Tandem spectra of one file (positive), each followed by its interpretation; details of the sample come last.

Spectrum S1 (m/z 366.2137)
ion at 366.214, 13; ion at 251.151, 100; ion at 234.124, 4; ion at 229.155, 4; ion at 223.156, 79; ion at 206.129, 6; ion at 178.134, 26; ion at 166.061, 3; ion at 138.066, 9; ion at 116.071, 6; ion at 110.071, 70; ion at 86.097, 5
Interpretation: [M+H]+ of C17H27N5O4; a weak lead is CC(C)CC(NC(=O)C(N)Cc1cnc[nH]1)C(=O)N1CCCC1C(=O)O or something close to it. Class: Carboxylic acids and derivatives. (p = 0.53). Observed at 75 s.
Peak formulas, by exact mass: 86.097 C5H12N+; 110.071 C5H8N3+; 116.071 C5H10NO2+; 138.066 C6H8N3O+; 178.134 C10H16N3+; 206.129 C11H16N3O+; 223.156 C11H19N4O+; 229.155 C11H21N2O3+; 251.151 C12H19N4O2+; 366.214 C17H28N5O4+ (precursor)
Possible structures for C17H27N5O4 [M+H]+ (probability): CC(C)CC(NC(=O)C(N)Cc1cnc[nH]1)C(=O)N1CCCC1C(=O)O 0.26; CCC(C)C(NC(=O)C(N)Cc1cnc[nH]1)C(=O)N1CCCC1C(=O)O 0.16; not listed 0.58

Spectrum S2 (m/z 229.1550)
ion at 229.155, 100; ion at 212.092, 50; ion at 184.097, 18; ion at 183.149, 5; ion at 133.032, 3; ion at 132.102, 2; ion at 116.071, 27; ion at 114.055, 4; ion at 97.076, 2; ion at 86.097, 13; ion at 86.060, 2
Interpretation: Ion formula C11H21N2O3+; adduct and structure open. Class: Carboxylic acids and derivatives. (p = 0.99). Observed at 81 s.
Peak formulas, by exact mass: 86.060 C4H8NO+; 86.097 C5H12N+; 114.055 C5H8NO2+; 116.071 C5H10NO2+; 183.149 C10H19N2O+ (loss of CH2O2); 184.097 C9H14NO3+ (loss of C2H7N); 229.155 C11H21N2O3+ (precursor)

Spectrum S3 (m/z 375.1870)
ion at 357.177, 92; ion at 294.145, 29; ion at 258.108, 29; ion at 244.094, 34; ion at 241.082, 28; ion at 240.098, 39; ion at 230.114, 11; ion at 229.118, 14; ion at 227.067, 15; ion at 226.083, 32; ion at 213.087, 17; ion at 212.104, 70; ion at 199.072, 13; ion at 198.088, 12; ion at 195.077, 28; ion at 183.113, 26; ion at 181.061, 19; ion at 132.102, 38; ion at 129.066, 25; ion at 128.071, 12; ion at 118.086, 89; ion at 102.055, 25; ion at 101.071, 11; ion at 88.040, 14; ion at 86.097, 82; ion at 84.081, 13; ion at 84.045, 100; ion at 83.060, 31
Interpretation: [M+H]+ of C15H26N4O7; a weak lead is Gln-Glu-Val, CC(C)C(NC(=O)C(CCC(=O)O)NC(=O)C(N)CCC(N)=O)C(=O)O or something close to it. (p = 0.50). Observed at 86 s.
Peak formulas, by exact mass: 83.060 C4H7N2+; 84.045 C4H6NO+; 84.081 C5H10N+; 86.097 C5H12N+; 88.040 C3H6NO2+; 101.071 C4H9N2O+; 102.055 C4H8NO2+; 118.086 C5H12NO2+; 128.071 C6H10NO2+; 129.066 C5H9N2O2+; 132.102 C6H14NO2+; 181.061 C8H9N2O3+; 183.113 C9H15N2O2+; 195.077 C9H11N2O3+; 198.088 C8H12N3O3+; 199.072 C8H11N2O4+; 212.104 C9H14N3O3+; 213.087 C9H13N2O4+; 226.083 C9H12N3O4+; 227.067 C9H11N2O5+; 229.118 C10H17N2O4+; 230.114 C9H16N3O4+; 240.098 C10H14N3O4+; 241.082 C10H13N2O5+; 244.094 C9H14N3O5+; 258.108 C10H16N3O5+; 294.145 C14H20N3O4+ (loss of CH7NO3); 357.177 C15H25N4O6+ (loss of H2O)
Possible structures for C15H26N4O7 [M+H]+ (probability): Gln-Glu-Val, CC(C)C(NC(=O)C(CCC(=O)O)NC(=O)C(N)CCC(N)=O)C(=O)O 0.23; Glu-Gln-Val, CC(C)C(NC(=O)C(CCC(N)=O)NC(=O)C(N)CCC(=O)O)C(=O)O 0.09; not listed 0.68

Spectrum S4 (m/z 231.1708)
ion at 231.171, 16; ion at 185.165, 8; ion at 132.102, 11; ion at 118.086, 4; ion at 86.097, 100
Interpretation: [M+H]+ of C11H22N2O3; a weak lead is H-Ile-Val-OH, CCC(C)C(N)C(=O)NC(C(=O)O)C(C)C or something close to it. Class: Carboxylic acids and derivatives. (p = 0.51). Observed at 91 s.
Peak formulas, by exact mass: 86.097 C5H12N+; 132.102 C6H14NO2+ (loss of C5H9NO); 185.165 C10H21N2O+ (loss of CH2O2); 231.171 C11H23N2O3+ (precursor)
Possible structures for C11H22N2O3 [M+H]+ (probability): H-Ile-Val-OH, CCC(C)C(N)C(=O)NC(C(=O)O)C(C)C 0.51; Leucylvaline, CC(C)CC(N)C(=O)NC(C(=O)O)C(C)C 0.06; not listed 0.43

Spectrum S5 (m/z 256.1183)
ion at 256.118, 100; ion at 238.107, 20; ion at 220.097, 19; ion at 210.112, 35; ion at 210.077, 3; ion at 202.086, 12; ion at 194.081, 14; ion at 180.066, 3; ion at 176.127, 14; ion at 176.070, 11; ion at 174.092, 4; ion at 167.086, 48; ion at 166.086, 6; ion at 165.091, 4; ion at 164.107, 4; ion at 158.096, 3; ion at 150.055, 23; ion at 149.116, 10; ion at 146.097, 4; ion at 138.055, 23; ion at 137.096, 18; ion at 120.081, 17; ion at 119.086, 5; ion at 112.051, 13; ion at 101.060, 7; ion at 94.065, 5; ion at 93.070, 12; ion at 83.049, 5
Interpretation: Likely formula C12H17NO5 ([M+H]+, ion C12H18NO5+). (p = 0.86). Observed at 96 s.
Peak formulas, by exact mass: 83.049 C5H7O+; 93.070 C7H9+; 94.065 C6H8N+; 101.060 C5H9O2+; 119.086 C9H11+; 120.081 C8H10N+; 137.096 C9H13O+; 138.055 C7H8NO2+; 146.097 C10H12N+; 150.055 C8H8NO2+; 158.096 C11H12N+ (loss of CH6O5); 164.107 C10H14NO+ (loss of C2H4O4); 165.091 C10H13O2+ (loss of C2H5NO3); 166.086 C9H12NO2+ (loss of C3H6O3); 174.092 C11H12NO+ (loss of CH6O4); 176.070 C10H10NO2+ (loss of C2H8O3); 180.066 C9H10NO3+ (loss of C3H8O2); 194.081 C10H12NO3+ (loss of C2H6O2); 202.086 C12H12NO2+ (loss of 3 H2O); 210.077 C10H12NO4+ (loss of C2H6O); 210.112 C11H16NO3+ (loss of CH2O2); 220.097 C12H14NO3+ (loss of 2 H2O); 238.107 C12H16NO4+ (loss of H2O); 256.118 C12H18NO5+ (precursor)

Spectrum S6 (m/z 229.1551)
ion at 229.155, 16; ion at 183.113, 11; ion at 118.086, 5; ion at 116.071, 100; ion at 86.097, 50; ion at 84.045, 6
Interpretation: [M+H]+ of C11H20N2O3; a weak lead is H-Ile-Pro-OH, CCC(C)C(N)C(=O)N1CCCC1C(=O)O or something close to it. Class: Carboxylic acids and derivatives. (p = 0.51). Observed at 105 s.
Peak formulas, by exact mass: 84.045 C4H6NO+; 86.097 C5H12N+; 116.071 C5H10NO2+; 118.086 C5H12NO2+; 183.113 C9H15N2O2+ (loss of C2H6O); 229.155 C11H21N2O3+ (precursor)
Possible structures for C11H20N2O3 [M+H]+ (probability): H-Ile-Pro-OH, CCC(C)C(N)C(=O)N1CCCC1C(=O)O 0.18; Leucylproline, CC(C)CC(N)C(=O)N1CCCC1C(=O)O 0.14; not listed 0.68

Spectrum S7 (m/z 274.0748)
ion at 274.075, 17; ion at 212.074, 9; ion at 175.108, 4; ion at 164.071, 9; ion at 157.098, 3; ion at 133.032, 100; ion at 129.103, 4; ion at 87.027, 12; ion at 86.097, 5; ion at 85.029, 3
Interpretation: Best ion formula, uncertain: C11H16NO5S+. (p = 0.77). Observed at 107 s.
Peak formulas, by exact mass: 86.097 C5H12N+; 87.027 C4H7S+; 133.032 C5H9O2S+; 164.071 C9H10NO2+; 212.074 C10H14NO2S+ (loss of CH2O3); 274.075 C11H16NO5S+ (precursor)

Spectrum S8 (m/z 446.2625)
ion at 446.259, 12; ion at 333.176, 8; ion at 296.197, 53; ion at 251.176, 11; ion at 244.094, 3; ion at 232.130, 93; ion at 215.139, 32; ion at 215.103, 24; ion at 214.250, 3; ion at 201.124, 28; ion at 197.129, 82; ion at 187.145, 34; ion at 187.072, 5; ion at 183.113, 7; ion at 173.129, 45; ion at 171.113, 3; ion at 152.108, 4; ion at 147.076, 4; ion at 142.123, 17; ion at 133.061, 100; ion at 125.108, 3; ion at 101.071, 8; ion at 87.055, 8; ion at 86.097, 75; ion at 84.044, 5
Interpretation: Small ions: 142.123 C8H16NO+, 101.071 C4H9N2O+, 87.055 C3H7N2O+, 86.097 C5H12N+, 84.044 C4H6NO+. Observed at 109 s.

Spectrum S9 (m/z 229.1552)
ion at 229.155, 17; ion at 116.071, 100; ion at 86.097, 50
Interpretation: [M+H]+ of C11H20N2O3; a weak lead is H-Ile-Pro-OH, CCC(C)C(N)C(=O)N1CCCC1C(=O)O or something close to it. Class: Carboxylic acids and derivatives. (p = 0.61). Observed at 110 s.
Peak formulas, by exact mass: 86.097 C5H12N+; 116.071 C5H10NO2+; 229.155 C11H21N2O3+ (precursor)
Possible structures for C11H20N2O3 [M+H]+ (probability): H-Ile-Pro-OH, CCC(C)C(N)C(=O)N1CCCC1C(=O)O 0.39; Leucylproline, CC(C)CC(N)C(=O)N1CCCC1C(=O)O 0.26; 1-[(2S)-2-aminohexanoyl]pyrrolidine-2-carboxylic acid, CCCCC(N)C(=O)N1CCCC1C(=O)O 0.03; not listed 0.32

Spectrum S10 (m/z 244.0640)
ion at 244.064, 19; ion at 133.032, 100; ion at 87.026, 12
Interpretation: Best ion formula, uncertain: C10H14NO4S+. A better scan would help confirm this. (p = 0.86). Observed at 112 s.
Peak formulas, by exact mass: 87.026 C4H7S+; 133.032 C5H9O2S+; 244.064 C10H14NO4S+ (precursor)

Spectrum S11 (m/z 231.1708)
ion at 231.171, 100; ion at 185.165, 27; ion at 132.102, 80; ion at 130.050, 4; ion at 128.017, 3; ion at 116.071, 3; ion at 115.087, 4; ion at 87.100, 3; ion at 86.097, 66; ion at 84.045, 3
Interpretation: Likely formula C11H22N2O3 ([M+H]+, ion C11H23N2O3+). Class: Carboxylic acids and derivatives. (p = 0.98). Observed at 113 s.
Peak formulas, by exact mass: 86.097 C5H12N+; 115.087 C5H11N2O+; 130.050 C5H8NO3+; 132.102 C6H14NO2+ (loss of C5H9NO); 185.165 C10H21N2O+ (loss of CH2O2); 231.171 C11H23N2O3+ (precursor)
Possible structures for C11H22N2O3 [M+H]+ (probability): Valylleucine, CC(C)CC(NC(=O)C(N)C(C)C)C(=O)O 0.25; ValylIsoleucine, CCC(C)C(NC(=O)C(N)C(C)C)C(=O)O 0.11; Leucylvaline, CC(C)CC(N)C(=O)NC(C(=O)O)C(C)C 0.04; not listed 0.60

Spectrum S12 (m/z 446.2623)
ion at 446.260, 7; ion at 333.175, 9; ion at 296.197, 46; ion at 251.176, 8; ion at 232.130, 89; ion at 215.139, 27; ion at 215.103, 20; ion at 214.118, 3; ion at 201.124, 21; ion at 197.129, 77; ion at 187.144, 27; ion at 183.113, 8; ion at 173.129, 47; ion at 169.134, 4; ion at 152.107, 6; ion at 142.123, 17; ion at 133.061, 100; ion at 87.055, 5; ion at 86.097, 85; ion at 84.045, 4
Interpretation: Small ions: 173.129 C8H17N2O2+, 142.123 C8H16NO+, 87.055 C3H7N2O+, 86.097 C5H12N+. Formula candidates: C19H36N5O7+ 0.31. Observed at 114 s.

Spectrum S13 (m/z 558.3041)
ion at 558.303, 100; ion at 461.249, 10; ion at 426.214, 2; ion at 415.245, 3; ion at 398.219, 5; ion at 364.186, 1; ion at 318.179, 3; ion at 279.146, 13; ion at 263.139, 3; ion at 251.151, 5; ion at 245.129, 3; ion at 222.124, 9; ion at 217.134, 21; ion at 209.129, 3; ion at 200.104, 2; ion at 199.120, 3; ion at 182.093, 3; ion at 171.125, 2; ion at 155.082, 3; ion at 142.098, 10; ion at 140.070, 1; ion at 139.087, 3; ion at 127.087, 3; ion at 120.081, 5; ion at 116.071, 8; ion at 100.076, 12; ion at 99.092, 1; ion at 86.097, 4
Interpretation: Small ions: 155.082 C7H11N2O2+, 142.098 C6H12N3O+, 139.087 C7H11N2O+, 127.087 C6H11N2O+, 120.081 C8H10N+, 116.071 C5H10NO2+, 100.076 C5H10NO+, 99.092 C5H11N2+, 86.097 C5H12N+. Formula candidates: C26H44N3O10+ 0.08. Observed at 135 s.

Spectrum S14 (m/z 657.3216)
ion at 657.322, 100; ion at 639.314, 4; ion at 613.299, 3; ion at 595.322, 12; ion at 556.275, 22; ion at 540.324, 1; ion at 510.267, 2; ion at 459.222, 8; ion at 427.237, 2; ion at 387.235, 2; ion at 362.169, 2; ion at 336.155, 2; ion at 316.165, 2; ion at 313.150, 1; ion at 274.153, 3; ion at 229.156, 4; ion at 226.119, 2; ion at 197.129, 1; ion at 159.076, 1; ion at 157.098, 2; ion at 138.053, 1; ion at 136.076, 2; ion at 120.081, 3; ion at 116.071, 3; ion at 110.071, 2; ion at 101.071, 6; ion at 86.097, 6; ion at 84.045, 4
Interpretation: Likely formula C30H46N6O9 ([M+Na]+, ion C30H46N6NaO9+). (p = 0.74). Observed at 139 s.
Peak formulas, by exact mass: 84.045 C4H6NO+; 86.097 C5H12N+; 101.071 C4H9N2O+; 110.071 C5H8N3+; 116.071 C5H10NO2+; 120.081 C8H10N+; 136.076 C8H10NO+; 138.053 C5H9NNaO2+; 157.098 C7H13N2O2+; 159.076 C6H11N2O3+; 197.129 C10H17N2O2+; 226.119 C10H16N3O3+; 274.153 C13H21N3NaO2+; 316.165 C17H22N3O3+; 595.322 C29H44N6NaO6+ (loss of CH2O3); 639.314 C30H44N6NaO8+ (loss of H2O); 657.322 C30H46N6NaO9+ (precursor)
Possible structures for C30H46N6O9 [M+Na]+ (probability): CCC(C)C(NC(=O)C1CCCN1C(=O)C1CCC(=O)N1)C(=O)N1CCCC1C(=O)N1CCCC1C(=O)NC(C(=O)O)C(C)O (in silico) 0.07; CC(C)CC(NC(=O)C1CCCN1C(=O)C1CCC(=O)N1)C(=O)N1CCCC1C(=O)N1CCCC1C(=O)NC(C(=O)O)C(C)O (in silico) 0.05; not listed 0.88

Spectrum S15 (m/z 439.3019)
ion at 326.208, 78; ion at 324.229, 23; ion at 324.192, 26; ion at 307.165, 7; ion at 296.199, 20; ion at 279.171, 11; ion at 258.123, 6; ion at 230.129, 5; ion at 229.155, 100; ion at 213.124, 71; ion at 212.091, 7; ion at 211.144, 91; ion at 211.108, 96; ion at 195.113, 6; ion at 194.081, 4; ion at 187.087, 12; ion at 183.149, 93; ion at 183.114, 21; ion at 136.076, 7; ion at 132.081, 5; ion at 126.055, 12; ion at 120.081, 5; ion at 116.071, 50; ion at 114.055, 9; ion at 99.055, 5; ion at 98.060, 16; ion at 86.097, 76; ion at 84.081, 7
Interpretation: Small ions: 136.076 C8H10NO+, 132.081 C9H10N+, 126.055 C6H8NO2+, 120.081 C8H10N+, 116.071 C5H10NO2+, 114.055 C5H8NO2+, 98.060 C5H8NO+, 86.097 C5H12N+, 84.081 C5H10N+. Formula candidates: C20H43N2O8+ 0.11. Observed at 139 s.

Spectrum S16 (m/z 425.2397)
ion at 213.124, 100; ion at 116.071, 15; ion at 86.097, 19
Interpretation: Best ion formula, uncertain: C20H33N4O6+. Class: Polypeptides. (p = 0.80). Observed at 140 s.
Peak formulas, by exact mass: 86.097 C5H12N+; 116.071 C5H10NO2+; 213.124 C10H17N2O3+

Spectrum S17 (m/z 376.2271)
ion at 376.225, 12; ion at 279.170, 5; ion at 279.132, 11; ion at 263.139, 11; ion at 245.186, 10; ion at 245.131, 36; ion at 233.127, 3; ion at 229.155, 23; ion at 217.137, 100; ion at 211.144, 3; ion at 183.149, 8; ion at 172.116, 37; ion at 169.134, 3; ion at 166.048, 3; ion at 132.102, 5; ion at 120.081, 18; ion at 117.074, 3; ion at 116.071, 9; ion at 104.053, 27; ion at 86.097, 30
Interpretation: Likely formula C17H33N3O4S ([M+H]+, ion C17H34N3O4S+). A better scan would help confirm this. (p = 0.79). Observed at 142 s.
Peak formulas, by exact mass: 86.097 C5H12N+; 104.053 C4H10NS+; 116.071 C5H10NO2+; 120.081 C8H10N+; 132.102 C6H14NO2+; 172.116 C9H18NS+; 183.149 C10H19N2O+; 217.137 C10H21N2OS+; 229.155 C11H21N2O3+; 245.131 C11H21N2O2S+; 245.186 C12H25N2O3+; 279.170 C15H23N2O3+ (loss of C2H11NOS); 376.225 C17H34N3O4S+ (precursor)

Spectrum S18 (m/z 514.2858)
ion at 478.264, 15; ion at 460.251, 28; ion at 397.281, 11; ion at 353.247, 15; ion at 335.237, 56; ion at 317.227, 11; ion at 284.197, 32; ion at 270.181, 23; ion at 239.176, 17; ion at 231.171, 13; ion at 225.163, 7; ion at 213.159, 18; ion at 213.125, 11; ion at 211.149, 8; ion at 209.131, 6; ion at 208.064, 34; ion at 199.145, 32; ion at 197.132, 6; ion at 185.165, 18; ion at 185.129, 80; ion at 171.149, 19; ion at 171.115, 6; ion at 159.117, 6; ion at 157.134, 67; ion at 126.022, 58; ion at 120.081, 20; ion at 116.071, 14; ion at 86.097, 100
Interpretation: Best ion formula, uncertain: C26H44NO7S+. Class: Steroids and steroid derivatives. (p = 0.54). Observed at 143 s.
Peak formulas, by exact mass: 86.097 C5H12N+; 116.071 C5H10NO2+; 120.081 C8H10N+; 126.022 C2H8NO3S+; 159.117 C12H15+; 208.064 C7H14NO4S+; 211.149 C16H19+; 317.227 C24H29+; 335.237 C24H31O+; 353.247 C24H33O2+; 397.281 C22H39NO5+•; 460.251 C26H38NO4S+ (loss of 3 H2O); 478.264 C26H40NO5S+ (loss of 2 H2O)
Possible structures for C26H43NO7S [M+H]+ (probability): 7-oxo-taurodeoxycholate, CC(CCC(=O)NCCS(=O)(=O)O)C1CCC2C3C(=O)CC4CC(O)CCC4(C)C3CC(O)C12C 0.13; not listed 0.87

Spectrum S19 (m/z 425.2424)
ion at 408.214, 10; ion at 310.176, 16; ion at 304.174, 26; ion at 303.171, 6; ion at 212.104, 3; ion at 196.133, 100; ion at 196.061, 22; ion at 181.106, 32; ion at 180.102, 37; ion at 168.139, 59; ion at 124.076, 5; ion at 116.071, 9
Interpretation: Likely formula C20H32N4O6 ([M+H]+, ion C20H33N4O6+). (p = 0.77). Observed at 144 s.
Peak formulas, by exact mass: 116.071 C5H10NO2+; 124.076 C7H10NO+; 168.139 C10H18NO+; 180.102 C10H14NO2+; 196.061 C9H10NO4+; 196.133 C11H18NO2+; 303.171 C17H23N2O3+; 310.176 C15H24N3O4+; 408.214 C20H30N3O6+ (loss of NH3)

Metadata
Organism: Mus musculus
Instrument: Q Exactive
Study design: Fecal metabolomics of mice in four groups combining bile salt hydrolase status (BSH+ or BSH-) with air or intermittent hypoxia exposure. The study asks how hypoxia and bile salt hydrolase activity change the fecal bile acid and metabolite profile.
Sample metadata: material: feces
Dataset: IHCair BSH mouse fecal QE
